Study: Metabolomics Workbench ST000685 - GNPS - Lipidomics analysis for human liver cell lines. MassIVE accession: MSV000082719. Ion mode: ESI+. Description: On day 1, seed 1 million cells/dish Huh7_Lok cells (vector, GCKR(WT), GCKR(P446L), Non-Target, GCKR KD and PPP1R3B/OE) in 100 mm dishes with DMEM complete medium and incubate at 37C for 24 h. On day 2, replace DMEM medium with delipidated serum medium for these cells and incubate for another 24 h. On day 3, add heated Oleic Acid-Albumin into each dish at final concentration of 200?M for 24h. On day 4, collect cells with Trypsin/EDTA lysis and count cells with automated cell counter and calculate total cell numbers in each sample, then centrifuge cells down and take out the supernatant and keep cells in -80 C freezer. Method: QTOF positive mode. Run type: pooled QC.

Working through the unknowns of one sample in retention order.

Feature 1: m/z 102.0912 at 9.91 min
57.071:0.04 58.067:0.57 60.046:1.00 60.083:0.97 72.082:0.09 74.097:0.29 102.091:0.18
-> Ion formula probably C5H12NO+.

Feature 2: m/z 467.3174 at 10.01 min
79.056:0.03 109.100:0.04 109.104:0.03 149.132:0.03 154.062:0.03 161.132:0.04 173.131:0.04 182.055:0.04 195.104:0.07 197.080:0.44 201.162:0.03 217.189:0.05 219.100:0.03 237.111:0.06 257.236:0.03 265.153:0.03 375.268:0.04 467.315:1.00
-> Formula: undetermined. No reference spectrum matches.

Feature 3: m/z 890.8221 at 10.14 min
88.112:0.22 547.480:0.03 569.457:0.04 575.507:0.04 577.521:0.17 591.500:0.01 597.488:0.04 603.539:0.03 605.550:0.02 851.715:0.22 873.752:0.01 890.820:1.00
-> Ion formula probably C56H108NO6+. Class: Glycerolipids. Estimated probability 0.85.
Peak formulas, by exact mass: m/z 575.507 C37H67O4+; m/z 577.521 C37H69O4+; m/z 591.500 C37H67O5+; m/z 605.550 C39H73O4+; m/z 890.820 C56H108NO6+ precursor

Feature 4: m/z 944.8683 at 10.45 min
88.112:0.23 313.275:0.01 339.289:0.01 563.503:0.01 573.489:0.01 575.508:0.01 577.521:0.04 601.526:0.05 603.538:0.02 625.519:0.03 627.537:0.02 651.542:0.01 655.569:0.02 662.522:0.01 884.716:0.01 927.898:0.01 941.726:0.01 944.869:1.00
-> Ion formula probably C60H114NO6+. Estimated probability 0.82.
Peak formulas, by exact mass: m/z 339.289 C21H39O3+; m/z 563.503 C36H67O4+; m/z 573.489 C37H65O4+; m/z 577.521 C37H69O4+; m/z 603.538 C39H71O4+; m/z 944.869 C60H114NO6+ precursor

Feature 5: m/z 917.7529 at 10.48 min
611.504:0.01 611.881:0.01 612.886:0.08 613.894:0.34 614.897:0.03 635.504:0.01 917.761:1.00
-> Composition C58H102NaO6+; not identified further. This ion alone may not settle the call.

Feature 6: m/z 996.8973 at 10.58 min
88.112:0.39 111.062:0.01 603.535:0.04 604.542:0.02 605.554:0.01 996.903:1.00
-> Ion formula probably C64H118NO6+. Estimated probability 0.68.
Peak formulas, by exact mass: m/z 603.535 C39H71O4+; m/z 996.903 C64H118NO6+ precursor

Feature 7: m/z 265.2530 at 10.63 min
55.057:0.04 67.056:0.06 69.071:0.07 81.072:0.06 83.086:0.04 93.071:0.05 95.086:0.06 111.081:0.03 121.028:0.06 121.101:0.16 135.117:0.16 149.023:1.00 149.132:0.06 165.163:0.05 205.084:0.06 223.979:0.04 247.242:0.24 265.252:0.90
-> Composition C18H33O+; not identified further.

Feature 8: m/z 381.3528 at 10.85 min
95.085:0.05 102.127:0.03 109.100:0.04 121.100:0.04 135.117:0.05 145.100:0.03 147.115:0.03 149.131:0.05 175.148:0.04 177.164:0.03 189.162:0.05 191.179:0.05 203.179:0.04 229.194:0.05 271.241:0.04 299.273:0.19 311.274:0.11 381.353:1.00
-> Ion formula probably C28H45+. Estimated probability 0.66.
Peak formulas, by exact mass: m/z 95.085 C7H11+; m/z 109.100 C8H13+; m/z 121.100 C9H13+; m/z 135.117 C10H15+; m/z 145.100 C11H13+; m/z 147.115 C11H15+; m/z 149.131 C11H17+; m/z 175.148 C13H19+; m/z 177.164 C13H21+; m/z 189.162 C14H21+; m/z 191.179 C14H23+; m/z 203.179 C15H23+; m/z 229.194 C17H25+; m/z 271.241 C20H31+; m/z 299.273 C22H35+ (loss of C6H10); m/z 311.274 C23H35+ (loss of C5H10); m/z 381.353 C28H45+ precursor

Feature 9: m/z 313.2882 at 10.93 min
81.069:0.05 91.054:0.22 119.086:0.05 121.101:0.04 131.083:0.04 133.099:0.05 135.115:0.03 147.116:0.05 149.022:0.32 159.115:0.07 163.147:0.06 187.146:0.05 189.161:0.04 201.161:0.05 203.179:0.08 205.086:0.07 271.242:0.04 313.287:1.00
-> Fragments with one fitting formula: 121.101 C9H13+, 119.086 C9H11+, 91.054 C7H7+. Formula: undetermined. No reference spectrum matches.

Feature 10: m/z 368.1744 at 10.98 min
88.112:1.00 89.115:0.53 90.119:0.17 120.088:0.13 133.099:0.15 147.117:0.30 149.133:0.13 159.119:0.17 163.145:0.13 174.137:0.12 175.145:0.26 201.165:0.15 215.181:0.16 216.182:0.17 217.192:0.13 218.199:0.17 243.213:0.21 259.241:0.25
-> Fragments with one fitting formula: 149.133 C11H17+, 88.112 C5H14N+. Formula: undetermined. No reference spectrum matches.

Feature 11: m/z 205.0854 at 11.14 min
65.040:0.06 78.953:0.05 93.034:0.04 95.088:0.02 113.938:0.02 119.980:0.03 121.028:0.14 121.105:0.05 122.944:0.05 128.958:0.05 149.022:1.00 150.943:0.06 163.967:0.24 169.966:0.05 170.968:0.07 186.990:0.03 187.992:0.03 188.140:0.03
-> [M+H-H2O]+ of C12H14O4; probably Monobutyl phthalate, CCCCOC(=O)c1ccccc1C(=O)O or a near isomer. Class: Benzene and substituted derivatives. Estimated probability 0.82.
Peak formulas, by exact mass: m/z 121.028 C7H5O2+ (loss of C5H8O); m/z 149.022 C8H5O3+ (loss of C4H8)
Candidates for C12H14O4 [M+H-H2O]+, with the chance of each: Monobutyl phthalate, CCCCOC(=O)c1ccccc1C(=O)O, p=0.39; something else, p=0.61

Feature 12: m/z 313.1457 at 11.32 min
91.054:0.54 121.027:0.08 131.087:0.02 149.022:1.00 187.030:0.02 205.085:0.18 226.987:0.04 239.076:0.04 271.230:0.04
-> [M+H]+ of C19H20O4; probably Benzyl butyl phthalate, CCCCOC(=O)c1ccccc1C(=O)OCc1ccccc1 or a near isomer. Class: Benzene and substituted derivatives. Estimated probability 0.80.
Peak formulas, by exact mass: m/z 91.054 C7H7+; m/z 121.027 C7H5O2+; m/z 149.022 C8H5O3+; m/z 205.085 C12H13O3+
Candidates for C19H20O4 [M+H]+, with the chance of each: Benzyl butyl phthalate, CCCCOC(=O)c1ccccc1C(=O)OCc1ccccc1, p=0.44; something else, p=0.56

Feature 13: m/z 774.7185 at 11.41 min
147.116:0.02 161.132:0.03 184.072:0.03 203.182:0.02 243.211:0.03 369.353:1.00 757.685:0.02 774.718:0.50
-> Tentatively the lipid CE 26:4 (C53H88O2, [M+NH4]+). Estimated probability 0.65.
Peak formulas, by exact mass: m/z 369.353 C27H45+; m/z 774.718 C53H92NO2+ precursor

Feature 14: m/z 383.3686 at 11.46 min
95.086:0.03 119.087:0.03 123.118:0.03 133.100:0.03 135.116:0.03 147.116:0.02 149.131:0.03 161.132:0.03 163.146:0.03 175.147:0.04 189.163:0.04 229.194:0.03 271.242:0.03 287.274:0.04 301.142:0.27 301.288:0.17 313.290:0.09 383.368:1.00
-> Fragments with one fitting formula: 123.118 C9H15+, 95.086 C7H11+. Formula: undetermined. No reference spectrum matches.

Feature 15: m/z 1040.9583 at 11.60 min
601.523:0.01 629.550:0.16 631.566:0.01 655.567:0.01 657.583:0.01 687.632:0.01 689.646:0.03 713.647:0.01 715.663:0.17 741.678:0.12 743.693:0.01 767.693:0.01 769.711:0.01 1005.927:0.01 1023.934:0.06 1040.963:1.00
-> Likely formula C67H122O6 ([M+NH4]+, ion C67H126NO6+). Estimated probability 0.72.
Peak formulas, by exact mass: m/z 629.550 C41H73O4+; m/z 655.567 C43H75O4+; m/z 657.583 C43H77O4+; m/z 687.632 C45H83O4+; m/z 689.646 C45H85O4+; m/z 713.647 C47H85O4+; m/z 715.663 C47H87O4+; m/z 741.678 C49H89O4+; m/z 743.693 C49H91O4+; m/z 767.693 C51H91O4+; m/z 1005.927 C67H121O5+ (loss of H2O + NH3); m/z 1023.934 C67H123O6+ (loss of NH3); m/z 1040.963 C67H126NO6+ precursor

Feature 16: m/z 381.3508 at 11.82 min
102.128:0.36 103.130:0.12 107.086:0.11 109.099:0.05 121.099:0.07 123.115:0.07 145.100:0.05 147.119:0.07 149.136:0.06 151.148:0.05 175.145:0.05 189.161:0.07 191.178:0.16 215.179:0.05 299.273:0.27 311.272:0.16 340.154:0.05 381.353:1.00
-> Fragments with one fitting formula: 151.148 C11H19+, 107.086 C8H11+, 102.128 C6H16N+. Tentative formulas, best first: C23H45N2O2+ (score 0.09, explains 60%). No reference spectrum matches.

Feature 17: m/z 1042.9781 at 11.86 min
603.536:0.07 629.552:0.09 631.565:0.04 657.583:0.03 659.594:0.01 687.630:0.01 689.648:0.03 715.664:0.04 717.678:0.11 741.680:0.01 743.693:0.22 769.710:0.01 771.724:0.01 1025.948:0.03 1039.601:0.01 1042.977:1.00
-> Ion formula probably C67H128NO6+. Estimated probability 0.84.
Peak formulas, by exact mass: m/z 603.536 C39H71O4+; m/z 629.552 C41H73O4+; m/z 631.565 C41H75O4+; m/z 657.583 C43H77O4+; m/z 659.594 C43H79O4+; m/z 687.630 C45H83O4+; m/z 689.648 C45H85O4+; m/z 717.678 C47H89O4+; m/z 743.693 C49H91O4+; m/z 769.710 C51H93O4+; m/z 771.724 C51H95O4+; m/z 1025.948 C67H125O6+ (loss of NH3); m/z 1042.977 C67H128NO6+ precursor

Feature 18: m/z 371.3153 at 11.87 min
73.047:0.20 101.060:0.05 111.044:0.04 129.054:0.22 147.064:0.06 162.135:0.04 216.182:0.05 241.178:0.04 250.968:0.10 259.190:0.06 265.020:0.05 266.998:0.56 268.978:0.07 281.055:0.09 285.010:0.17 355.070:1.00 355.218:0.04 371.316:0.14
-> Composition C22H43O4+; not identified further.

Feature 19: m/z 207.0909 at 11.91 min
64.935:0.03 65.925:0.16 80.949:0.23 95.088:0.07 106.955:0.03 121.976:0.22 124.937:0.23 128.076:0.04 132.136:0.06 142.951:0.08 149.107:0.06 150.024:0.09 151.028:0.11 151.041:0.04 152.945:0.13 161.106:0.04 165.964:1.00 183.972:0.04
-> Likely calcium adduct ion: CaC8H18NONa+. Estimated probability 0.67.

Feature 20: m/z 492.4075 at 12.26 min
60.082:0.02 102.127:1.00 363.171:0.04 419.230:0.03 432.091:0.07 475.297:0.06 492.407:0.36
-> Fragments with one fitting formula: 102.127 C6H16N+. Tentative formulas, best first: C30H54NO4+ (score 0.60, explains 50%). If right, neutral C30H53NO4, [M+H]+. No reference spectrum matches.
